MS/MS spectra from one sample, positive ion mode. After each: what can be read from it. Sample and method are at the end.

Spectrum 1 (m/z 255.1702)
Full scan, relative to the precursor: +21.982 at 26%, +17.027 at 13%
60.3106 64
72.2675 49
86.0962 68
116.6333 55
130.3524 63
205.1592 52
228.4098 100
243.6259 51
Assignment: Tentative composition C13H23N2O3+. Another ion of the same compound would help confirm this. Some main peaks are unassigned, so the spectrum may be mixed. Retention 7.0 min. CE 50.

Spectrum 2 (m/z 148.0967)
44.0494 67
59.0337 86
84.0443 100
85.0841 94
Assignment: The ion is C6H14NO3+. Some main peaks are unassigned, so the spectrum may be mixed. The spectrum may be mixed. Retention 7.0 min. CE 50.

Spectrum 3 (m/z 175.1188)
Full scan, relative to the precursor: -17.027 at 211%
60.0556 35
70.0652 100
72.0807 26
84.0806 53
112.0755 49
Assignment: [M+H]+ of C6H14N4O2, probably Arginine, NC(N)=NCCCC(N)C(=O)O. Class: Carboxylic acids and derivatives. Retention 7.1 min. CE 50.
Peak formulas, by exact mass: 70.0652 C4H8N+; 72.0807 C4H10N+; 84.0806 C5H10N+ (CH5N3O2 lost)
Ranked candidates for C6H14N4O2 [M+H]+: Arginine, NC(N)=NCCCC(N)C(=O)O 75%; something else 25%

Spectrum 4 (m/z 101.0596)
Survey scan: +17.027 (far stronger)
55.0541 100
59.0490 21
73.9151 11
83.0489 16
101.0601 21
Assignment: Likely formula C5H8O2 ([M+H]+, ion C5H9O2+). Class: Lactones. Retention 7.1 min. CE 50.
Peak formulas, by exact mass: 55.0541 C4H7+ (CH2O2 lost); 59.0490 C3H7O+ (C2H2O lost); 83.0489 C5H7O+ (H2O lost); 101.0601 C5H9O2+ (precursor)
Ranked candidates for C5H8O2 [M+H]+: 5-valerolactone, O=C1CCCCO1 26%; Gamma-Valerolactone, CC1CCC(=O)O1 9%; pent-2-enoic acid, CCC=CC(=O)O 3%; something else 62%

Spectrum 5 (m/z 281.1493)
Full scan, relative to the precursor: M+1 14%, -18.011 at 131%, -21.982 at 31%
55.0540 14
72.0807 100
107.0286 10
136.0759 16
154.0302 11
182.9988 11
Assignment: [M+H]+ of C14H20N2O4; probably Val-Tyr, CC(C)C(N)C(=O)NC(Cc1ccc(O)cc1)C(=O)O or a near isomer. Class: Carboxylic acids and derivatives. Retention 7.2 min. CE 50.
Peak formulas, by exact mass: 55.0540 C4H7+; 72.0807 C4H10N+; 136.0759 C8H10NO+
Ranked candidates for C14H20N2O4 [M+H]+: Val-Tyr, CC(C)C(N)C(=O)NC(Cc1ccc(O)cc1)C(=O)O 84%; something else 16%

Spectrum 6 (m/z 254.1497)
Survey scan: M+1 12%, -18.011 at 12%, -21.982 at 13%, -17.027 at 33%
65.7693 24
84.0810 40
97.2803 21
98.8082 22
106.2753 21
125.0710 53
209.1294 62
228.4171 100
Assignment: Tentative composition C12H20N3O3+. Some main peaks are unassigned, so the spectrum may be mixed. Retention 7.2 min. CE 50.

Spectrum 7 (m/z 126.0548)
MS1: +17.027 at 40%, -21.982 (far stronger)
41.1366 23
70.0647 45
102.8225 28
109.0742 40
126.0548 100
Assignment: The ion is C6H8NO2+. Retention 7.2 min. CE 50.

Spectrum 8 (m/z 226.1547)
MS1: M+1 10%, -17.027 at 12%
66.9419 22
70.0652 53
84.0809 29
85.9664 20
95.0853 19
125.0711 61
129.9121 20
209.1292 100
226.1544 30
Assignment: Likely formula C11H19N3O2 ([M+H]+, ion C11H20N3O2+). Class: Carboxylic acids and derivatives. Retention 7.3 min. CE 50.
Peak formulas, by exact mass: 70.0652 C4H8N+; 84.0809 C5H10N+; 95.0853 C7H11+; 125.0711 C6H9N2O+; 209.1292 C11H17N2O2+ (NH3 lost); 226.1544 C11H20N3O2+ (precursor)
Ranked candidates for C11H19N3O2 [M+H]+: NCCCCC1NC(=O)C2CCCN2C1=O 30%; something else 70%

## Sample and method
Organism or sample type: Escherichia coli
Mass spectrometer: Thermo Orbitrap Exploris 240
Sample: strain: clinical isolate; dose: 4x MIC; time: 4 h; material: culture supernatant
Dataset: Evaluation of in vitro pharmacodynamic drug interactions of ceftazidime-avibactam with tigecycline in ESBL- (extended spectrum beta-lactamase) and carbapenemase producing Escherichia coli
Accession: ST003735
